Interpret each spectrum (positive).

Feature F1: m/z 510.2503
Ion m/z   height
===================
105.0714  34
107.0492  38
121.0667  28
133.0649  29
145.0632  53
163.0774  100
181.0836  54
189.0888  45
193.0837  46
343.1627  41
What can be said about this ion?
Ion formula probably C29H36NO7+. This ion alone may not settle the call. Elutes at 548 s.
Assigned peaks: 163.0774: C10H11O2+ | 133.0649: C9H9O+ | 121.0667: C8H9O+ | 107.0492: C7H7O+ | 105.0714: C8H9+

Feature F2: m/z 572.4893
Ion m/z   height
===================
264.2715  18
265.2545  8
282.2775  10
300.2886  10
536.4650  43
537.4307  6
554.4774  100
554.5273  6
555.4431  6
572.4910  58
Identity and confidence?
A weak lead: Cer 33:1;O5, C33H65NO6, [M+H]+. Elutes at 548 s.
Assigned peaks: 572.4910: C33H66NO6+ precursor | 554.4774: C33H64NO5+ | 536.4650: C33H62NO4+ | 300.2886: C18H38NO2+ | 282.2775: C18H36NO+ | 265.2545: C18H33O+ | 264.2715: C18H34N+

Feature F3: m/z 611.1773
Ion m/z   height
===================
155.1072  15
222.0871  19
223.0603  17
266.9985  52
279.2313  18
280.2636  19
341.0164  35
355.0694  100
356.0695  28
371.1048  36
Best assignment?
Ion formula probably C21H28N10O10P+. This spectrum alone may not be enough to confirm it. Elutes at 548 s.

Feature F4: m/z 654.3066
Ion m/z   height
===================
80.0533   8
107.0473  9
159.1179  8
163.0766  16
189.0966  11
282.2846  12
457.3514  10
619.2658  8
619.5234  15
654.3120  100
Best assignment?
By mass alone: 159.1179 C12H15+. Elutes at 548 s.

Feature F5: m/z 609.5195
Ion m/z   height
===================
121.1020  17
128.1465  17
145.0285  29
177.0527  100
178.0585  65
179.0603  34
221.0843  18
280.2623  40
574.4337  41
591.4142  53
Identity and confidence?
By mass alone: 121.1020 C9H13+. Elutes at 549 s.

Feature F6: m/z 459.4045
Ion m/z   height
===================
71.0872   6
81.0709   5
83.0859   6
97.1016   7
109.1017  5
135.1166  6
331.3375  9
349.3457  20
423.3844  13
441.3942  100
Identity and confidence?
Likely the lipid MG 24:0;O (C27H54O5, [M+H]+). Elutes at 549 s.
Assigned peaks: 441.3942: C27H53O4+ | 423.3844: C27H51O3+ | 349.3457: C24H45O+ | 331.3375: C24H43+ | 135.1166: C10H15+ | 109.1017: C8H13+ | 97.1016: C7H13+ | 83.0859: C6H11+ | 81.0709: C6H9+ | 71.0872: C5H11+

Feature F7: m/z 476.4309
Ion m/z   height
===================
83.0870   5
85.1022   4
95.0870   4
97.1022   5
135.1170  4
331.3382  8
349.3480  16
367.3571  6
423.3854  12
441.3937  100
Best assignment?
Likely the lipid MG 24:0;O (C27H54O5, [M+NH4]+). Elutes at 549 s.
Assigned peaks: 441.3937: C27H53O4+ | 423.3854: C27H51O3+ | 367.3571: C24H47O2+ | 349.3480: C24H45O+ | 331.3382: C24H43+ | 135.1170: C10H15+ | 97.1022: C7H13+ | 83.0870: C6H11+

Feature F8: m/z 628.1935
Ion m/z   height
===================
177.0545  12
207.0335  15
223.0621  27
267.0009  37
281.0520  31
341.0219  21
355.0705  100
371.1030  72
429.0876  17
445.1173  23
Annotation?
Unassigned. Elutes at 549 s.

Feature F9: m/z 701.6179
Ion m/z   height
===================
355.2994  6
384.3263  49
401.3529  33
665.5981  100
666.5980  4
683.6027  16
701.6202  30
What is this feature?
[M+H]+ of C44H80N2O4; a weak lead is CCCCCCC(O)CCCCCCCCCCC(=O)NCc1cccc(CNC(=O)CCCCCCCCCCC(O)CCCCCC)c1 or something close to it. Likely class: Fatty Acyls. Elutes at 549 s.
Ranked candidates for C44H80N2O4 [M+H]+: CCCCCCC(O)CCCCCCCCCCC(=O)NCc1cccc(CNC(=O)CCCCCCCCCCC(O)CCCCCC)c1 (55%) | CCCCCCC(O)CCCCCCCCCCC(=O)NCc1ccc(CNC(=O)CCCCCCCCCCC(O)CCCCCC)cc1 (5%) | something else (40%)
Assigned peaks: 701.6202: C44H81N2O4+ precursor | 665.5981: C44H77N2O2+ | 401.3529: C26H45N2O+ | 384.3263: C26H42NO+

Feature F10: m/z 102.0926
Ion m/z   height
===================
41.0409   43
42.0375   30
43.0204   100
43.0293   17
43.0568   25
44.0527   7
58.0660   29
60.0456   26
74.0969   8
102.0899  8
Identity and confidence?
The ion is C5H12NO+. Much of the strong signal is not assigned to this ion. Elutes at 551 s.

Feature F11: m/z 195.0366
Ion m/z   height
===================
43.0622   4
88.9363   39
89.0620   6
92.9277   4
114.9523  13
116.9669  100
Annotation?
Reads as inorganic or metal-containing ion. Elutes at 551 s.

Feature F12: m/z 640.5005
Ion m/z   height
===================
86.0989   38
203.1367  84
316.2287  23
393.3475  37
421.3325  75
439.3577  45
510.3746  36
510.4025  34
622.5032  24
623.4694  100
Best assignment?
Unknown. Elutes at 551 s.

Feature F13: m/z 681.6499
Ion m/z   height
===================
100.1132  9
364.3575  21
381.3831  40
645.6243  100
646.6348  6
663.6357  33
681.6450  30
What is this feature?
C42H85N2O4+; most likely C42H84N2O4 as [M+H]+. No structure assigned. Elutes at 554 s.

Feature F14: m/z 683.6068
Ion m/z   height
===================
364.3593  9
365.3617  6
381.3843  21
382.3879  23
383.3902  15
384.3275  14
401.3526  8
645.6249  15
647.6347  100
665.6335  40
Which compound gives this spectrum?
Ion formula probably C44H79N2O3+. This ion alone may not settle the call. Much of the strong signal is not assigned to this ion. Elutes at 554 s.

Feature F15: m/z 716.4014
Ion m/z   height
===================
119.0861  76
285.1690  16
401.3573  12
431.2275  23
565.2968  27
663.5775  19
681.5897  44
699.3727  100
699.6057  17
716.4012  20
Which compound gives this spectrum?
Losses from the precursor: NH3 to 699.3727. By mass alone: 119.0861 C9H11+. Elutes at 554 s.

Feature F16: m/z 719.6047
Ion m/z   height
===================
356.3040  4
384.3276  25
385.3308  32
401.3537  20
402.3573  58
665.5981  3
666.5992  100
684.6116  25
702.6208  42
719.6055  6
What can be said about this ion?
Ion formula probably C42H84KN2O4+. This ion alone may not settle the call. Elutes at 554 s.

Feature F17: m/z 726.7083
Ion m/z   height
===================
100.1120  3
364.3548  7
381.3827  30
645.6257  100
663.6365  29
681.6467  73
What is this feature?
Ranked ion formulas (unconfirmed): C49H92NO2+ (74% of fragment height). Elutes at 555 s.

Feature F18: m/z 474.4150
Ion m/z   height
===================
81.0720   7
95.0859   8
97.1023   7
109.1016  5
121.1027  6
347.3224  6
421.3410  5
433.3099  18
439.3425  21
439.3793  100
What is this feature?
Ranked ion formulas (unconfirmed): C27H56NO5+ (49% of fragment height). Losses from the precursor: H2O + NH3 to 439.3793. By mass alone: 121.1027 C9H13+, 109.1016 C8H13+, 97.1023 C7H13+, 95.0859 C7H11+. Elutes at 557 s.

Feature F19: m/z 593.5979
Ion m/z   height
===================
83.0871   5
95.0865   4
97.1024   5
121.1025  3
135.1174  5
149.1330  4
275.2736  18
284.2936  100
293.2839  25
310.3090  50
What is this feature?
Ion formula probably C38H77N2O2+. Elutes at 558 s.
Assigned peaks: 310.3090: C20H40NO+ | 293.2839: C20H37O+ | 284.2936: C18H38NO+ | 275.2736: C20H35+ | 149.1330: C11H17+ | 135.1174: C10H15+ | 97.1024: C7H13+ | 83.0871: C6H11+

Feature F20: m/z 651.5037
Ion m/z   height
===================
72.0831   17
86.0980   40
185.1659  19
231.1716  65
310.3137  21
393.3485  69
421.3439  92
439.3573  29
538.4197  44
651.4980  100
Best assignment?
By mass alone: 86.0980 C5H12N+. Elutes at 558 s.

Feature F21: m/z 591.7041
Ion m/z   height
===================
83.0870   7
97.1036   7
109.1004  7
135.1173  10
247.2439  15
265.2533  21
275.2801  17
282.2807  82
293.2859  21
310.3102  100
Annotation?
By mass alone: 135.1173 C10H15+, 83.0870 C6H11+. Elutes at 560 s.

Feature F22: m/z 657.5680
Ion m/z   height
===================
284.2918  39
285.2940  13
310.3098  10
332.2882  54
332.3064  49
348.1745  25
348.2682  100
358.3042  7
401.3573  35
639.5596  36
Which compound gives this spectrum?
Ion formula probably C40H78KN2O2+. This ion alone may not settle the call. Elutes at 560 s.
Assigned peaks: 639.5596: C40H76KN2O+ | 401.3573: C26H50K+ | 310.3098: C20H40NO+

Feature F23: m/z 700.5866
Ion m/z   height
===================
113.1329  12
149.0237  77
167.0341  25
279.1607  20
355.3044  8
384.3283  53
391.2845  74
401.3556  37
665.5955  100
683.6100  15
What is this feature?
Ion formula probably C44H78NO5+. Elutes at 560 s.
Assigned peaks: 391.2845: C24H39O4+ | 384.3283: C26H42NO+ | 279.1607: C16H23O4+ | 167.0341: C8H7O4+ | 149.0237: C8H5O3+ | 113.1329: C8H17+

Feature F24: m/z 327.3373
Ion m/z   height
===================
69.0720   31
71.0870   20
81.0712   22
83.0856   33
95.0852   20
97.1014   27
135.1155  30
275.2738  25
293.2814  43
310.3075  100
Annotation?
C20H43N2O+; most likely C20H42N2O as [M+H]+. No structure assigned. Elutes at 561 s.
Assigned peaks: 97.1014: C7H13+ | 95.0852: C7H11+ | 83.0856: C6H11+ | 81.0712: C6H9+ | 71.0870: C5H11+

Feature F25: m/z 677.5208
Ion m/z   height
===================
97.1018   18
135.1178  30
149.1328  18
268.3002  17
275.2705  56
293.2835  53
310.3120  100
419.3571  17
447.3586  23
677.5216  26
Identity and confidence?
By mass alone: 135.1178 C10H15+, 97.1018 C7H13+. Elutes at 562 s.

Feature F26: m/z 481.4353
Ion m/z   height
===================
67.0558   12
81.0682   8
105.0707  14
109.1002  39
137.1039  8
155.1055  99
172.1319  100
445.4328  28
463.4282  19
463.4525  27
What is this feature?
Losses from the precursor: H2O to 463.4282. By mass alone: 105.0707 C8H9+, 67.0558 C5H7+. Elutes at 563 s.

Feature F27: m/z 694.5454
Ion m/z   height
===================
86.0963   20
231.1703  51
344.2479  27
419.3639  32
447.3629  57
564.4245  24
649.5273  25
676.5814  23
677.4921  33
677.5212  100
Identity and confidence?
Losses from the precursor: NH3 to 677.5212, CH3NO to 649.5273. By mass alone: 86.0963 C5H12N+. Elutes at 563 s.

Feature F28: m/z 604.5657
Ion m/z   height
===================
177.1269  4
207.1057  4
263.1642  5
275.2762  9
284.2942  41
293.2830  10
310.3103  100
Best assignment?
Ranked ion formulas (unconfirmed): C39H74NO3+ (82% of fragment height). Under C39H74NO3+: assigned ions: 310.3103 C20H40NO+, 293.2830 C20H37O+, 284.2942 C18H38NO+, 275.2762 C20H35+, 263.1642 C16H23O3+, 177.1269 C12H17O+. Elutes at 565 s.

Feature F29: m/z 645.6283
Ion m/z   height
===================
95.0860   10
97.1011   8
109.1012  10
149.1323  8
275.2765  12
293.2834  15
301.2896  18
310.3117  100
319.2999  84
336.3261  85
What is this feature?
[M+H]+ of C42H80N2O2; a weak lead is N-[6-[[(Z)-octadec-9-enoyl]amino]hexyl]octadec-9-enamide, CCCCCCCCC=CCCCCCCCC(=O)NCCCCCCNC(=O)CCCCCCCC=CCCCCCCCC or something close to it. A better scan would help confirm this. Elutes at 565 s.
Ranked candidates for C42H80N2O2 [M+H]+: N-[6-[[(Z)-octadec-9-enoyl]amino]hexyl]octadec-9-enamide, CCCCCCCCC=CCCCCCCCC(=O)NCCCCCCNC(=O)CCCCCCCC=CCCCCCCCC (65%) | something else (35%)
Assigned peaks: 336.3261: C22H42NO+ | 319.2999: C22H39O+ | 310.3117: C20H40NO+ | 301.2896: C22H37+ | 293.2834: C20H37O+ | 275.2765: C20H35+ | 149.1323: C11H17+ | 109.1012: C8H13+ | 97.1011: C7H13+ | 95.0860: C7H11+

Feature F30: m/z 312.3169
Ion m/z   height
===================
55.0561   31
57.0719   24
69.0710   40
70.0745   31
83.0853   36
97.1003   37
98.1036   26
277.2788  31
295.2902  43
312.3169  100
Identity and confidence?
Losses from the precursor: NH3 to 295.2902, H2O + NH3 to 277.2788. By mass alone: 97.1003 C7H13+, 83.0853 C6H11+, 69.0710 C5H9+. Elutes at 565 s.

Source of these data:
Source given for the study: unidentified soil organisms
MS platform: TripleTOF 5600
Study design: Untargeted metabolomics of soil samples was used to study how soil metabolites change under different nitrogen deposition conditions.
Method: positive mode, TripleTOF 5600
Material: soil
Study: Nitrogen deposition soil samples
